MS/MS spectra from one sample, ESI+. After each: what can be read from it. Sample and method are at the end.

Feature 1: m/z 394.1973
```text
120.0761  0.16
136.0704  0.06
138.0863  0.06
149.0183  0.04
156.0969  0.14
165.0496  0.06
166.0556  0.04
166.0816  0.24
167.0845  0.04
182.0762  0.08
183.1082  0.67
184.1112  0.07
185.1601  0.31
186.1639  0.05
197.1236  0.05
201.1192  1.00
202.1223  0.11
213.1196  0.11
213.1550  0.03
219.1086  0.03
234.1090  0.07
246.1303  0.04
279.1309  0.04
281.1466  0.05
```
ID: [M+H]+ of C19H27N3O6; probably Glu-Val-Phe, CC(C)C(NC(=O)C(N)CCC(=O)O)C(=O)NC(Cc1ccccc1)C(=O)O or a near isomer. Much of the strong signal is not assigned to this ion. tR 3.2 min.

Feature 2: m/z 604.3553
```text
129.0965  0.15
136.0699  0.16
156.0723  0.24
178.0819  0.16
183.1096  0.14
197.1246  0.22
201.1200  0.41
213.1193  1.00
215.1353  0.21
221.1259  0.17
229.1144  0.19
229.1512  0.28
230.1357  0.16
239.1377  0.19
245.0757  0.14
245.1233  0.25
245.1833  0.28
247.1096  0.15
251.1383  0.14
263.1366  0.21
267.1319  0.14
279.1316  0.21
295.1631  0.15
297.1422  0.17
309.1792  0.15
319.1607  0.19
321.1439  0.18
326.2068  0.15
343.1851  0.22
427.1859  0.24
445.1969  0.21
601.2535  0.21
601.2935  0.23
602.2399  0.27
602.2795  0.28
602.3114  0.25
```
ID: Ion formula probably C26H54NO14+. A better scan would help confirm this. tR 4.8 min.

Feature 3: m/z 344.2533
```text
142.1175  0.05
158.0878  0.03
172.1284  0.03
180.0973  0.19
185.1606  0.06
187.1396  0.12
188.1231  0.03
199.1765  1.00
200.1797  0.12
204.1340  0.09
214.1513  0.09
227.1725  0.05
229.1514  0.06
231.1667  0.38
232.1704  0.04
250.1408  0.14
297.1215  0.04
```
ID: Ion formula probably C17H34N3O4+. tR 3.8 min.

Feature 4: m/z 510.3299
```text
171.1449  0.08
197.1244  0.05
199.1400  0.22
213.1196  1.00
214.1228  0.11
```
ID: [M+H]+ of C25H43N5O6; probably CC(C)C(N)C(=O)NC(C(=O)NC(C(=O)N1CCCC1C(=O)N1CCCC1C(=O)O)C(C)C)C(C)C or a near isomer. (p = 0.78). tR 2.3 min.
Candidates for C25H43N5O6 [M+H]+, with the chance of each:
  0.78 CC(C)C(N)C(=O)NC(C(=O)NC(C(=O)N1CCCC1C(=O)N1CCCC1C(=O)O)C(C)C)C(C)C
  0.22 other
Fragment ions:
  m/z 197.1244 C5H17N4O4+
  m/z 213.1196 C5H17N4O5+

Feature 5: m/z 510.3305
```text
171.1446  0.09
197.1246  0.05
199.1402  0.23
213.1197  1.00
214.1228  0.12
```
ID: [M+H]+ of C25H43N5O6; probably CC(C)C(N)C(=O)NC(C(=O)NC(C(=O)N1CCCC1C(=O)N1CCCC1C(=O)O)C(C)C)C(C)C or a near isomer. (p = 0.78). tR 2.4 min.
Candidates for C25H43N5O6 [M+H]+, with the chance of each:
  0.78 CC(C)C(N)C(=O)NC(C(=O)NC(C(=O)N1CCCC1C(=O)N1CCCC1C(=O)O)C(C)C)C(C)C
  0.22 other
Fragment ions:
  m/z 197.1246 C5H17N4O4+
  m/z 213.1197 C5H17N4O5+

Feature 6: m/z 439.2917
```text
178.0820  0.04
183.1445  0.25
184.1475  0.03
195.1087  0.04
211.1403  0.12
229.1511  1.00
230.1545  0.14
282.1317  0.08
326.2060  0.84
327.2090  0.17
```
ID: Likely formula C22H38N4O5 ([M+H]+, ion C22H39N4O5+). tR 4.6 min.

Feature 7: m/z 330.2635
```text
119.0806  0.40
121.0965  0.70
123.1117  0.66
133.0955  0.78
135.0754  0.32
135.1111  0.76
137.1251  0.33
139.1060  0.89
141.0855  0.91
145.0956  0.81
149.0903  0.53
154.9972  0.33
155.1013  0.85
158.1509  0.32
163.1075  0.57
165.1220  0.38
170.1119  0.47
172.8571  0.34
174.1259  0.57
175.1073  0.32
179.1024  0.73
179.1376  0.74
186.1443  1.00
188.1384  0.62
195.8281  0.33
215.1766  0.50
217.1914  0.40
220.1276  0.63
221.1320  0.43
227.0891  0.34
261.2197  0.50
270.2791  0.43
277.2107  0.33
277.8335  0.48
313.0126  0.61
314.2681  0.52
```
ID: Ion formula probably C18H36NO4+. Much of the strong signal is not assigned to this ion. tR 7.2 min.

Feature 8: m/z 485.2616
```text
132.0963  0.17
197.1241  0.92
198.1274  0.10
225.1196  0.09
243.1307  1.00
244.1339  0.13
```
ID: The ion is C22H37N4O8+. A better scan would help confirm this. (p = 0.96). tR 3.3 min.
Fragment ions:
  m/z 197.1241 C5H17N4O4+
  m/z 225.1196 C6H17N4O5+
  m/z 243.1307 C6H19N4O6+

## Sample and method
Sample origin: Aspergillus niger
Mass spectrometer: impact II
Study design: Aspergillus niger ATCC 1015 was grown in three different media (YPD, AF6 and EG:JM) to compare its metabolite profiles.
Sample metadata: strain: ATCC 1015; medium: YPD
Dataset: Aspergillus niger ATCC 1015 in different media
